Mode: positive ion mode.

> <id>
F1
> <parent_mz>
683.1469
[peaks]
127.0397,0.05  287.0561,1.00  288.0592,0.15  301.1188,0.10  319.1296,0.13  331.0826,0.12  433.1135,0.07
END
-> Tentative composition C29H31O19+. Likely class: Flavonoids. RT = 3.4 min.
Peaks: m/z 127.0397 C6H7O3+ | m/z 287.0561 C15H11O6+ | m/z 331.0826 C17H15O7+ | m/z 433.1135 C21H21O10+

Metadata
Organism: Ceratotherium simum simum
Instrument: maXis
Study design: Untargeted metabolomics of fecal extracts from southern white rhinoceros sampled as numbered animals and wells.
Material: feces
Method: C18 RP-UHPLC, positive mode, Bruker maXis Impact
Extract: methanol
Title: SD Zoo - TheWilds - Maxis
MassIVE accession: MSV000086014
